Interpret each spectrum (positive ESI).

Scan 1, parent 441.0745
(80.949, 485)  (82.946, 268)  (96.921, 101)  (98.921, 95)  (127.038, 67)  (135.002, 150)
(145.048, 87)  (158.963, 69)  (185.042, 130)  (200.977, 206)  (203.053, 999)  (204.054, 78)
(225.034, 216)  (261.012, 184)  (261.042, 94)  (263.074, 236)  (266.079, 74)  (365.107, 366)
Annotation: Neutral losses: C6H12O6 to 261.012. No confident formula. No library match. RT 0.3 min.

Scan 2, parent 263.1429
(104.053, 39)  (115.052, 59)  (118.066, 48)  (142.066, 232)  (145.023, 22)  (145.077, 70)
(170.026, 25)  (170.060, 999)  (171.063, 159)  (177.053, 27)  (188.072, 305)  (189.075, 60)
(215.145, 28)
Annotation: No confident formula. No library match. RT 1.9 min.

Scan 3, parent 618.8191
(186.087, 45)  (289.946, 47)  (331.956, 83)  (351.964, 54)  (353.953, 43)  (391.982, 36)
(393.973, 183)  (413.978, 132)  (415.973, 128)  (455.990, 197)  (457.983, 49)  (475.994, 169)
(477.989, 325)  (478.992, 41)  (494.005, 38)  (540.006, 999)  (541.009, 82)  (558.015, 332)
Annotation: Likely inorganic or metal-containing ion. (p = 0.80). RT 3.2 min.

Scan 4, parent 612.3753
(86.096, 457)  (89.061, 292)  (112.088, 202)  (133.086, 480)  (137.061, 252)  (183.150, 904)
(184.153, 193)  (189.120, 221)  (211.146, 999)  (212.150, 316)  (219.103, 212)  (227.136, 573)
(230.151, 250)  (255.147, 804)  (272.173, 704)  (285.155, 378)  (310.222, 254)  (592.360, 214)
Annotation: By mass alone: 133.086 C6H13O3+, 86.096 C5H12N+. No confident formula. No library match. RT 3.9 min.

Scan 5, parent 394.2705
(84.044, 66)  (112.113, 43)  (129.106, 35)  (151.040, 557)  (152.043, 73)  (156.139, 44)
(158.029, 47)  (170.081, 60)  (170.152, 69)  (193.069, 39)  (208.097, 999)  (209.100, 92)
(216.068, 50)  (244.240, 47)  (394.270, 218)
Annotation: Peaks explained: 208.097 C11H14NO3+, 151.040 C8H7O3+, 84.044 C4H6NO+. Best ion formula, uncertain: C21H36N3O4+. (p = 0.70). RT 4.0 min.

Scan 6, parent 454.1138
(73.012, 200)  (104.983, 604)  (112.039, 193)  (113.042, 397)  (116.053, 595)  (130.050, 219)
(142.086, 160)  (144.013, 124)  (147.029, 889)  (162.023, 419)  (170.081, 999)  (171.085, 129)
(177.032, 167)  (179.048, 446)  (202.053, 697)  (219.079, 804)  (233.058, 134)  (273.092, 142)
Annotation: By mass alone: 170.081 C8H12NO3+, 130.050 C5H8NO3+, 112.039 C5H6NO2+. Ranked ion formulas (unconfirmed): C18H25NNaO9S+ (score 0.20, explains 87%). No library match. RT 4.4 min.

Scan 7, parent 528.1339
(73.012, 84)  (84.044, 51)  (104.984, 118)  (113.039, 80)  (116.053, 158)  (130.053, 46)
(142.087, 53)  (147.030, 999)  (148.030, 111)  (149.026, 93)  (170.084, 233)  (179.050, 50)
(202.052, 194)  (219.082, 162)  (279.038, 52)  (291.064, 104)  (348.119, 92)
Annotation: By mass alone: 113.039 C9H5+, 84.044 C4H6NO+. No confident formula. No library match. RT 5.2 min.

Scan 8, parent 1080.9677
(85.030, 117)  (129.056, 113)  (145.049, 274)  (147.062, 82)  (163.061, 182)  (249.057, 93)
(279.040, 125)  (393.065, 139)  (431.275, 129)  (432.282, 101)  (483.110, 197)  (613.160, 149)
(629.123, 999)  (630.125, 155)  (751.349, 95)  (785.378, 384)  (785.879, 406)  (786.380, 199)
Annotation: No confident formula. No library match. RT 5.6 min.

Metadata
Source given for the study: food metagenome
Acquired on: maXis
Study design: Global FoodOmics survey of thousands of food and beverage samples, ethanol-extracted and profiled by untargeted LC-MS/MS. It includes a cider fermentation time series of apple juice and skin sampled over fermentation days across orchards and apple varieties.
Extract: ethanol-water
Method: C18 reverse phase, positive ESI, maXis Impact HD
Material: food
Study: GFOP - Food - Plate1-26;28
MassIVE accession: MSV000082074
